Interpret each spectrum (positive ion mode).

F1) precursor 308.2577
m/z 69.0694 <26> = C5H9+, 98.0593 <3>, 102.0544 <3>, 104.0700 <24> = C4H10NO2+, 116.0700 <25> = C5H10NO2+, 143.0849 <3>, 166.1583 <3>, 170.1169 <29> = C9H16NO2+, 172.1325 <42> = C9H18NO2+, 184.1325 <21> = C10H18NO2+, 203.1052 <2>, 238.1792 <42> = C14H24NO2+ loss of C5H10, 240.1949 <100> = C14H26NO2+ loss of C5H8, 248.1273 <6>, 276.1229 <4>, 290.1451 <3>, 290.1777 <3>, 308.2573 <72> = precursor.
Interpretation: Best ion formula, uncertain: C19H34NO2+. Eluted at 366 s.

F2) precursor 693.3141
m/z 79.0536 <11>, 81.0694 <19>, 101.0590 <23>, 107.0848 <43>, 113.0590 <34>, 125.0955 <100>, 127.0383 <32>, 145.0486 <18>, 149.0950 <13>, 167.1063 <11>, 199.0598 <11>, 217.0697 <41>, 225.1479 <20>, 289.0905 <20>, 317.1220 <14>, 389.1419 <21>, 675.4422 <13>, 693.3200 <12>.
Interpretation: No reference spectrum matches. Formula: undetermined. Fragments with one fitting formula: 167.1063 C10H15O2+, 149.0950 C10H13O+, 145.0486 C6H9O4+, 127.0383 C6H7O3+, 125.0955 C8H13O+, 113.0590 C6H9O2+, 107.0848 C8H11+, 101.0590 C5H9O2+, 81.0694 C6H9+, 79.0536 C6H7+. Eluted at 372 s.

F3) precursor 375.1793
m/z 198.1850 <4>, 255.1371 <5> = C17H19O2+, 269.1528 <7> = C18H21O2+, 283.1312 <5> = C18H19O3+ loss of C3H8O3, 297.1471 <7> = C19H21O3+ loss of C2H6O3, 311.1625 <10> = C20H23O3+ loss of CH2O2 + H2O, 315.1275 <7>, 315.1563 <7>, 325.1143 <6>, 329.1374 <5> = C19H21O5+ loss of C2H6O, 329.1743 <11>, 339.1575 <7> = C21H23O4+ loss of 2 H2O, 343.1204 <7>, 343.1591 <6>, 357.1346 <6>, 357.1684 <14> = C21H25O5+ loss of H2O, 357.2053 <7>, 375.1783 <100> = precursor.
Interpretation: Likely formula C21H26O6 ([M+H]+, ion C21H27O6+). Eluted at 374 s.

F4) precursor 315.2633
m/z 212.1746 <2>, 212.2000 <100> = C13H26NO+ (*CCCNC(=O)CCCCCCCCC), 255.1345 <4>, 269.1512 <4>, 283.1077 <2>, 297.1507 <4>, 297.1799 <3>.
Interpretation: [M+H]+ of C17H34N2O3, probably 2-[3-(decanoylamino)propyl-dimethylazaniumyl]acetate, CCCCCCCCCC(=O)NCCC[N+](C)(C)CC(=O)[O-]. Eluted at 381 s.
Possible structures for C17H34N2O3 [M+H]+ (probability): 72% 2-[3-(decanoylamino)propyl-dimethylazaniumyl]acetate, CCCCCCCCCC(=O)NCCC[N+](C)(C)CC(=O)[O-]; 28% not listed

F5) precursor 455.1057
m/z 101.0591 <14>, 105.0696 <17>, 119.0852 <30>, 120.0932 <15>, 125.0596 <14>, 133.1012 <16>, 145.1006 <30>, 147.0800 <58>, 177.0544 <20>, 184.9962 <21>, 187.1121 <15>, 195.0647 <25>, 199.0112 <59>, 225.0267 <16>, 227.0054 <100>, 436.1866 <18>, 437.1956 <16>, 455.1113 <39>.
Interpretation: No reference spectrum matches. Formula: undetermined. Fragments with one fitting formula: 145.1006 C11H13+, 125.0596 C7H9O2+, 119.0852 C9H11+, 105.0696 C8H9+, 101.0591 C5H9O2+. Eluted at 383 s.

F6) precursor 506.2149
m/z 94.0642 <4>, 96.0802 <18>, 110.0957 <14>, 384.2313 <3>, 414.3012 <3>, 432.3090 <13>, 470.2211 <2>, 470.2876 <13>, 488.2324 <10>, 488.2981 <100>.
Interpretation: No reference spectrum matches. Formula: undetermined. Fragments with one fitting formula: 110.0957 C7H12N+, 96.0802 C6H10N+. Eluted at 362 s.

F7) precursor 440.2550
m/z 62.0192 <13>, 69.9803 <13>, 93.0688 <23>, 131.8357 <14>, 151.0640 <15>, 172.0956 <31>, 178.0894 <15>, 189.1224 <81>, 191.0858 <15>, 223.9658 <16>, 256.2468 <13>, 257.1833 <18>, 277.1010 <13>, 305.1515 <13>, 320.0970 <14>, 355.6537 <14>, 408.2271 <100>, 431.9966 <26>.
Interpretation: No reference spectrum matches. Formula: undetermined. Precursor loses CH4O to 408.2271. Fragments with one fitting formula: 172.0956 C8H14NO3+. Eluted at 378 s.

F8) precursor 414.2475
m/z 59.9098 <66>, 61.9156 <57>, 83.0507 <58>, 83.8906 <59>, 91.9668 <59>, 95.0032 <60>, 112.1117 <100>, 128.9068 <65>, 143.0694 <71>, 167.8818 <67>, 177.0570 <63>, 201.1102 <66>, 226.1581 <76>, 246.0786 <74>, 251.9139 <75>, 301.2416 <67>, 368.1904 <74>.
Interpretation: Best ion formula, uncertain: C21H36NO7+. This scan alone may not settle the call. Eluted at 375 s.

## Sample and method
Source given for the study: environmental samples
Instrument: LTQ Orbitrap Elite
Preparation in this study: Seawater dissolved organic matter extracted by PPL solid-phase extraction; DDA LC-MS/MS in positive mode on an LTQ Orbitrap Elite.
This injection: setting: coastal pier, diel sampling; material: seawater dissolved organic matter; method: positive mode DDA LC-MS/MS, LTQ Orbitrap Elite; extract: PPL solid-phase extraction
Project: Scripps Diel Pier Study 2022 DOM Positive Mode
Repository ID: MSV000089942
